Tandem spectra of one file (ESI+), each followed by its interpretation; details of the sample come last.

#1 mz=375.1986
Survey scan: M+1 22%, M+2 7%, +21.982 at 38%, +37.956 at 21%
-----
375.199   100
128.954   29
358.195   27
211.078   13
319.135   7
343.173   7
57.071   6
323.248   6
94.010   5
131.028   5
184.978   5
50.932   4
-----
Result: Precursor loses CH4O to 343.173. Eluted at 0.6 min.

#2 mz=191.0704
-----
149.023   100 "C8H5O3+ loss of C3H6"
167.056   26
135.081   16 "C9H11O+ loss of C2O2"
169.035   7
107.050   4
-----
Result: Tentative composition C11H11O3+. The call may need more than this one scan. Confidence 0.81. The spectrum may be mixed. Eluted at 3.0 min.
Possible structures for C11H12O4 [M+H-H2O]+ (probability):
2-propoxycarbonylbenzoic acid, CCCOC(=O)c1ccccc1C(=O)O, p=25%
not listed, p=75%

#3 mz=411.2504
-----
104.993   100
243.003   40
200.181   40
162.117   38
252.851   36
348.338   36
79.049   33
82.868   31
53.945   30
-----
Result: Tentative composition C21H35N2O6+. Another ion of the same compound would help confirm this. The spectrum may be mixed. Eluted at 1.2 min.

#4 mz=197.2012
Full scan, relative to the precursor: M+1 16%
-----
197.201   100 "C12H25N2+ precursor"
100.113   23 "C6H14N+ loss of C6H11N"
98.097   15 "C6H12N+ loss of C6H13N"
71.086   14 "C5H11+ loss of C7H14N2"
87.039   6
174.963   5
51.915   4
-----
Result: Tentative composition C12H25N2+. Confidence 0.81. Eluted at 2.3 min.

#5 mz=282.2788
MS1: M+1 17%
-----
282.279   100 "C18H36NO+ precursor"
83.086   88 "C6H11+ loss of C12H25NO"
97.102   73 "C7H13+ loss of C11H23NO"
69.071   70 "C5H9+"
225.043   54
95.086   52 "C7H11+ loss of C11H25NO"
247.242   45 "C18H31+ loss of H2O + NH3"
57.071   44 "C4H9+"
114.092   43 "C6H12NO+ loss of C12H24"
71.086   40 "C5H11+"
111.117   39 "C8H15+ loss of C10H21NO"
81.071   39 "C6H9+"
223.064   35
265.252   35
135.117   34 "C10H15+ loss of C8H21NO"
100.076   29 "C5H10NO+ loss of C13H26"
109.102   29 "C8H13+ loss of C10H23NO"
97.065   26 "C6H9O+ loss of C12H27N"
121.101   26 "C9H13+ loss of C9H23NO"
149.133   25 "C11H17+ loss of C7H19NO"
67.055   22 "C5H7+"
85.102   21 "C6H13+ loss of C12H23NO"
128.107   20 "C7H14NO+ loss of C11H22"
111.081   20 "C7H11O+ loss of C11H25N"
123.117   18 "C9H15+ loss of C9H21NO"
55.055   18 "C4H7+"
139.112   18 "C9H15O+ loss of C9H21N"
93.071   17 "C7H9+ loss of C11H27NO"
125.096   16 "C8H13O+ loss of C10H23N"
163.148   13
107.086   13 "C8H11+ loss of C10H25NO"
191.180   12
86.061   11 "C4H8NO+ loss of C14H28"
142.123   11 "C8H16NO+ loss of C10H20"
125.133   10 "C9H17+ loss of C9H19NO"
268.002   9
-----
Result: Likely formula C18H35NO ([M+H]+, ion C18H36NO+). Class: Fatty Acyls. Confidence 0.72. Eluted at 2.2 min.

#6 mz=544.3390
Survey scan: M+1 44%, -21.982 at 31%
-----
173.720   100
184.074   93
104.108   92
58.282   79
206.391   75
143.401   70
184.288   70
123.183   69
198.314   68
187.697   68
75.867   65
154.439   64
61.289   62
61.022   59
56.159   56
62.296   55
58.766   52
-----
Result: The ion is C28H51NO7P+. Much of the strong signal is not assigned to this ion. Eluted at 1.7 min.

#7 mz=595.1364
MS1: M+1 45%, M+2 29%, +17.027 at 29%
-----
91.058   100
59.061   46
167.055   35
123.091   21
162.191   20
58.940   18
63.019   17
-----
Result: Not annotated. Eluted at 2.6 min.

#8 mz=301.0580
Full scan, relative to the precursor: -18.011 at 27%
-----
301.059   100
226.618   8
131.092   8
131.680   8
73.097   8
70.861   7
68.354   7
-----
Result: Tentative composition C12H16N2O3PS+. The selected precursor is its M+2 isotope peak. Eluted at 0.8 min.

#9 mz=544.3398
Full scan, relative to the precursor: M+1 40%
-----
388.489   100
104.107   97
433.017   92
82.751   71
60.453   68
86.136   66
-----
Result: Tentative composition C28H51NO7P+. A better scan would help confirm this. Much of the strong signal is not assigned to this ion. Eluted at 1.3 min.

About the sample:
Sample origin: Homo sapiens
Mass spectrometer: Thermo Scientific Q Exactive Orbitrap
Material: cerebrospinal fluid
Treatment: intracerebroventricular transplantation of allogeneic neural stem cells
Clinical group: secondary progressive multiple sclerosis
Time: run-in start (before transplantation)
Method: lipidomics positive mode
Sample metadata: time group: START
Dataset: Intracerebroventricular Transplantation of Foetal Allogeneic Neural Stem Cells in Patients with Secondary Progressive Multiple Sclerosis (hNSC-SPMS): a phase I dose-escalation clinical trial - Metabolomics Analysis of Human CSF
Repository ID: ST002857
